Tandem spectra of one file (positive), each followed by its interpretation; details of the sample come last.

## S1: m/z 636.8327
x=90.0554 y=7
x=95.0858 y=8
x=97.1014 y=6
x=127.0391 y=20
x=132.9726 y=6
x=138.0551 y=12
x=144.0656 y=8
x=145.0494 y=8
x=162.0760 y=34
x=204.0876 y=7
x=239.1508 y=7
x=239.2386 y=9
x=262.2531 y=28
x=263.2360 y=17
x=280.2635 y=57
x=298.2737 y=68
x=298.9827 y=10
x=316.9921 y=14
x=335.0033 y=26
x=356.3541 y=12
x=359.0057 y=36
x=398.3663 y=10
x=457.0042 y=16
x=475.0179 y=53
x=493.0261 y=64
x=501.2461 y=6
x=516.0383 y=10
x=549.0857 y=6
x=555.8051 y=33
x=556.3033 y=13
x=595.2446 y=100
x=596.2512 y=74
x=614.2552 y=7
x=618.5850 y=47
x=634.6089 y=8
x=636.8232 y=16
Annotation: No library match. No formula scored well. Fragments with one fitting formula: 138.0551 C7H8NO2+, 127.0391 C6H7O3+, 95.0858 C7H11+. It comes off at 8.5 min.

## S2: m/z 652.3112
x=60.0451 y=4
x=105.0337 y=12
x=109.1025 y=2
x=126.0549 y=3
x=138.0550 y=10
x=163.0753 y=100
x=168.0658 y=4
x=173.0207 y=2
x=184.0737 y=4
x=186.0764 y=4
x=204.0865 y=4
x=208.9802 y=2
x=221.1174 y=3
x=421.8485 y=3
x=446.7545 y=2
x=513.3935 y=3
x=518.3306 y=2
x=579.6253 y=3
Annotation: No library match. Ranked ion formulas (unconfirmed): C36H46NO10+ (75% of fragment height); C29H51NO13P+ (82% of fragment height). It comes off at 7.3 min.

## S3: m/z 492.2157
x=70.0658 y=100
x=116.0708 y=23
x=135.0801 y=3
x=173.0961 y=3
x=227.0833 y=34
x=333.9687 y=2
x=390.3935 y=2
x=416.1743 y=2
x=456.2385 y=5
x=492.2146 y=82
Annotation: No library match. Ranked ion formulas (unconfirmed): C25H35NO7P+ (76% of fragment height). Fragments with one fitting formula: 116.0708 C5H10NO2+, 70.0658 C4H8N+. It comes off at 6.1 min.

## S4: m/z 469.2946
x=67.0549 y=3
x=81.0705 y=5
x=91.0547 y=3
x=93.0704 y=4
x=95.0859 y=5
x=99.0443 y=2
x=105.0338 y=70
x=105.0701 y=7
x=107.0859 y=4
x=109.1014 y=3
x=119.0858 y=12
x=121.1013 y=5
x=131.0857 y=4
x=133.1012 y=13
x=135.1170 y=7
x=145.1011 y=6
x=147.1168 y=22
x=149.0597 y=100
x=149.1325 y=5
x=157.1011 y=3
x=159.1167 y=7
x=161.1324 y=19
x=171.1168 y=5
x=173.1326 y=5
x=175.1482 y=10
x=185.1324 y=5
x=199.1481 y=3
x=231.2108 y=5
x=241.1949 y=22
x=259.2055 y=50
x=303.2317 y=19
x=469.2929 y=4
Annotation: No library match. Ranked ion formulas (unconfirmed): C29H41O5+ (100% of fragment height). If C29H41O5+: main product ions: 259.2055 C18H27O+, 241.1949 C18H25+, 149.0597 C9H9O2+, 105.0338 C7H5O+. It comes off at 7.6 min.

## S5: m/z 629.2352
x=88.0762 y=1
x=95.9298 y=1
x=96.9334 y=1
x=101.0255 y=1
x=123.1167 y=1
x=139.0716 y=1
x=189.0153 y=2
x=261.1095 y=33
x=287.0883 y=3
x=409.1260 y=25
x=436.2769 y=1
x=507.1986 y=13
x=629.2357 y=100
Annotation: Peaks explained: 507.1986 C27H32NaO8+, 409.1260 C21H22NaO7+, 287.0883 C14H16NaO5+, 261.1095 C13H18NaO4+, 189.0153 C8H6NaO4+. C34H38NaO10+; most likely C34H38O10 as [M+Na]+. No structure assigned. It comes off at 7.4 min.

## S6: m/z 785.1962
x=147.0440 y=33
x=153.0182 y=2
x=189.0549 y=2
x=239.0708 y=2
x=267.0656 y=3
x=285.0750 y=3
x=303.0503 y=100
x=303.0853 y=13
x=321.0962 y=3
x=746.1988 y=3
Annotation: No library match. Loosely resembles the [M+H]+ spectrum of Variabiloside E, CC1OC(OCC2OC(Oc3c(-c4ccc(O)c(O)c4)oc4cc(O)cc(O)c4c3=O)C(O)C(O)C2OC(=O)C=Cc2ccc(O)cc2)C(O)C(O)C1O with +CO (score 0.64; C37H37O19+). No formula scored well. It comes off at 4.6 min.

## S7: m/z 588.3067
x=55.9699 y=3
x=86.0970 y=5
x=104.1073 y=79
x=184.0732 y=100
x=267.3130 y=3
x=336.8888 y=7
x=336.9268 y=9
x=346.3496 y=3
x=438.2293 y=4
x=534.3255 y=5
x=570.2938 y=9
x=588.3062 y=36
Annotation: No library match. Ranked ion formulas (unconfirmed): C34H42N3O6+ (67% of fragment height). Fragments with one fitting formula: 104.1073 C5H14NO+, 86.0970 C5H12N+. It comes off at 6.4 min.

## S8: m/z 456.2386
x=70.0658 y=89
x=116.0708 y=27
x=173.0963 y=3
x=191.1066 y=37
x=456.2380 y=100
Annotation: Main product ions: 191.1066 C12H15O2+, 116.0708 C5H10NO2+, 70.0658 C4H8N+. Ion formula probably C26H34NO6+. It comes off at 6.2 min.

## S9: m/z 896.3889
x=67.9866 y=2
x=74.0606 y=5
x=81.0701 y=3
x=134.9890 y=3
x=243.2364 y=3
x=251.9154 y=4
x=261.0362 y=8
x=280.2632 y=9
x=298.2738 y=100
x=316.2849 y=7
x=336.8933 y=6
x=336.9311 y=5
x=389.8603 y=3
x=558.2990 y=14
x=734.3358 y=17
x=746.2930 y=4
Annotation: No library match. No formula scored well. Neutral losses: C6H10O5 to 734.3358. Fragments with one fitting formula: 74.0606 C3H8NO+. It comes off at 6.6 min.

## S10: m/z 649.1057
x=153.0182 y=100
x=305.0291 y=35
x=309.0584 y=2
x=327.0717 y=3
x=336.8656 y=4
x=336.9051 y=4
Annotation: Main product ions: 305.0291 C14H9O8+, 153.0182 C7H5O4+. Ion formula probably C28H25O18+. It comes off at 5.0 min.

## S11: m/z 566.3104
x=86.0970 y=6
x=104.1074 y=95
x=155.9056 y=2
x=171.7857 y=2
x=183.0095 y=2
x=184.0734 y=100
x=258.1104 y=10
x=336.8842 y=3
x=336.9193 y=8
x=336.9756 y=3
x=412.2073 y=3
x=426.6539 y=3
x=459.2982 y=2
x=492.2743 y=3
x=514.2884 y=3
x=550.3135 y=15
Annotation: Fragments: 184.0734 C5H15NO4P+, 104.1074 C5H14NO+. Ion formula probably C26H49NO10P+. It comes off at 5.3 min.

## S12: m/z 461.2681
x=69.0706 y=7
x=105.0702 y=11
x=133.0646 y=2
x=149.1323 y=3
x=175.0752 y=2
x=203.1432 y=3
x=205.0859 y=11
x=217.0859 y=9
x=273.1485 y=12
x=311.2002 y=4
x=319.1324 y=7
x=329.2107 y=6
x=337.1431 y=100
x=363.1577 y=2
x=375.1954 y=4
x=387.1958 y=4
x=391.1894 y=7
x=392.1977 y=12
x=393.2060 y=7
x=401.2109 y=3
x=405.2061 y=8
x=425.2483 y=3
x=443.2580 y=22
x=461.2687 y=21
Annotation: Fragments: 443.2580 C30H35O3+, 337.1431 C21H21O4+, 273.1485 C17H21O3+. C30H37O4+; most likely C30H36O4 as [M+H]+. No structure assigned. It comes off at 8.0 min.

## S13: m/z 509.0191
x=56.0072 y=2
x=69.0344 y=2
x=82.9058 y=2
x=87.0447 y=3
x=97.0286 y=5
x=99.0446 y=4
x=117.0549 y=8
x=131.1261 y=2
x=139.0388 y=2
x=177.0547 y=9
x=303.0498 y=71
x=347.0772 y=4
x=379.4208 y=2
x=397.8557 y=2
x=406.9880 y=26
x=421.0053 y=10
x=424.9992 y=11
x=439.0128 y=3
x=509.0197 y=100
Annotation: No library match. Ranked ion formulas (unconfirmed): C20H13O16+ (77% of fragment height). If C20H13O16+: fragments: 439.0128 C17H11O14+, 424.9992 C16H9O14+, 421.0053 C17H9O13+, 97.0286 C5H5O2+. It comes off at 4.6 min.

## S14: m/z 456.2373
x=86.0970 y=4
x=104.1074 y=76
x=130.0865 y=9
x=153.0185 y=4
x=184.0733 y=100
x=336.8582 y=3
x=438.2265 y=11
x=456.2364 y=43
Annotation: Fragment formulas: 184.0733 C5H15NO4P+, 104.1074 C5H14NO+. C19H39NO9P+; most likely C19H38NO9P as [M+H]+. No structure assigned. Class: Glycerophospholipids. It comes off at 4.9 min.
Candidates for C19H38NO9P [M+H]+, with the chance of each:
CCOC(=O)CCCCCCCC(=O)OCC(O)COP(=O)([O-])OCC[N+](C)(C)C (in silico) (13%)
something else (87%)

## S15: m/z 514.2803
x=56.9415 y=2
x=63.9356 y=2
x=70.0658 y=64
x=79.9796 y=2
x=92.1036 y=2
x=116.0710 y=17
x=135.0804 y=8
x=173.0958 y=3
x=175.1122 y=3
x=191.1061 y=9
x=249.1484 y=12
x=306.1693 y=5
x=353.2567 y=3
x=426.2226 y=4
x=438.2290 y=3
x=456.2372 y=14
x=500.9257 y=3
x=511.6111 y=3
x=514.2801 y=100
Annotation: Assigned ions: 456.2372 C26H34NO6+, 116.0710 C5H10NO2+, 70.0658 C4H8N+. C29H40NO7+; most likely C29H39NO7 as [M+H]+. No structure assigned. It comes off at 6.7 min.

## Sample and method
Organism or sample type: Hoffmannseggia drepanocarpa
MS platform: Orbitrap Fusion
Setting: botanical garden, adult live plants
Dataset: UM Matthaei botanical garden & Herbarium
